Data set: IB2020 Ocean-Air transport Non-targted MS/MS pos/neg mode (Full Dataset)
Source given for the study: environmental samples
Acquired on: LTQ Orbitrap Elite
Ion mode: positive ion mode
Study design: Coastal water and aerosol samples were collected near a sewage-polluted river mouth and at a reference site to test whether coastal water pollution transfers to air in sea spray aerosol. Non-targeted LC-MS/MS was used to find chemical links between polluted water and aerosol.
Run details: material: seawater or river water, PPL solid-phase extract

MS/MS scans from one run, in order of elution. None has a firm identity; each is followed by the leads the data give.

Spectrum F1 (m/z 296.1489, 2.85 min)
149.096:2.9 [C10H13O+]
160.075:2.4 [C10H10NO+]
165.090:4.7 [C10H13O2+]
191.106:3.0 [C12H15O2+]
192.101:5.5 [C11H14NO2+]
208.133:3.0 [C12H18NO2+ (loss of C3H4O3)]
232.132:3.9 [C14H18NO2+ (loss of CH2O2 + H2O)]
238.107:4.8 [C12H16NO4+ (loss of C3H6O)]
250.107:5.1
250.143:23.4 [C14H20NO3+ (loss of CH2O2)]
254.138:3.4 [C13H20NO4+ (loss of C2H2O)]
278.101:7.5
278.137:5.5 [C15H20NO4+ (loss of H2O)]
296.150:100.0 [precursor]
What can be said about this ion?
C15H22NO5+; most likely C15H21NO5 as [M+H]+. No structure assigned. Confidence 0.87.

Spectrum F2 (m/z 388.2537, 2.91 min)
87.043:11.3 [C4H7O2+]
89.059:83.7 [C4H9O2+ (*CCOCCO)]
107.069:6.1 [C4H11O3+ (*OCCOCCO)]
131.070:6.2 [C6H11O3+]
133.085:100.0 [C6H13O3+ (*CCOCCOCCO)]
177.111:25.2 [C8H17O4+ (*CCOCCOCCOCCO)]
327.155:5.3
370.137:8.1
370.178:13.4
371.225:10.2 [C16H35O9+ (loss of NH3)]
Best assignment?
Likely Octaethylene glycol, OCCOCCOCCOCCOCCOCCOCCOCCO (C16H34O9, [M+NH4]+). Confidence 0.83.
Candidates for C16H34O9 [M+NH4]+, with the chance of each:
  Octaethylene glycol, OCCOCCOCCOCCOCCOCCOCCOCCO, p=0.83
  other, p=0.17

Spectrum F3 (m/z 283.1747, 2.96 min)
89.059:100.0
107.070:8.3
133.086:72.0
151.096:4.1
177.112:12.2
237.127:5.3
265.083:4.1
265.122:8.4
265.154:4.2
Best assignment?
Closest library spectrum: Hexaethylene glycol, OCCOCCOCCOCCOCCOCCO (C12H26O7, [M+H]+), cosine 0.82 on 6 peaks; too weak to name it. Candidate ion formulas, none certain: C12H27O7+ (52% of fragment height). Top candidate: [M+H]+ of C12H26O7. If C12H27O7+: assigned ions: 177.112 C8H17O4+, 151.096 C6H15O4+, 133.086 C6H13O3+, 107.070 C4H11O3+, 89.059 C4H9O2+.

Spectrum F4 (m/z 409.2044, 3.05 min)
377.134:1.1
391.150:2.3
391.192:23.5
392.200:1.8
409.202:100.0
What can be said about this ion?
Candidate ion formulas, none certain: C23H26FN4O2+ (52% of fragment height); C25H30ClN2O+ (52% of fragment height); C22H33O5S+ (52% of fragment height). Precursor loses H2O to 391.192.

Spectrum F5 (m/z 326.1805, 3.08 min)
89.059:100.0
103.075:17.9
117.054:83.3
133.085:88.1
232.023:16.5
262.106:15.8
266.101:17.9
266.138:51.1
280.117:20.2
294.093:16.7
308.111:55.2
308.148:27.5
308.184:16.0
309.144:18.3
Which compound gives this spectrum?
Best ion formula, uncertain: C13H28NO8+.

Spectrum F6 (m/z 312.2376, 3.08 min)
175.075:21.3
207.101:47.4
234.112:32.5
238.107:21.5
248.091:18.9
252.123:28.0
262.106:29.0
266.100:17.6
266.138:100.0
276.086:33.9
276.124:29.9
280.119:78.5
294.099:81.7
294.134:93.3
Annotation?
No confident match or formula.

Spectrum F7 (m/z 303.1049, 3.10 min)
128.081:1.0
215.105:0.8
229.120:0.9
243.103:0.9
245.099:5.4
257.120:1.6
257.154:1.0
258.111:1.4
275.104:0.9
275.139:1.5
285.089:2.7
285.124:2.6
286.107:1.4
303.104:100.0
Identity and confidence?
Best ion formula, uncertain: C11H20NaO8+. A better scan would help confirm this.

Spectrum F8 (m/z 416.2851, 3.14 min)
87.044:10.9 [C4H7O2+]
89.059:99.1 [C4H9O2+]
90.063:11.0
101.059:31.0 [C5H9O2+]
103.075:7.4 [C5H11O2+]
107.070:8.9 [C4H11O3+]
133.085:100.0 [C6H13O3+]
134.089:19.7
145.086:28.2 [C7H13O3+]
177.112:16.2 [C8H17O4+]
370.134:8.1
371.227:16.0 [C16H35O9+ (loss of C2H7N)]
398.123:8.9
398.173:15.0
Best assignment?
C18H42NO9+; most likely C18H38O9 as [M+NH4]+. No structure assigned. Confidence 0.79.
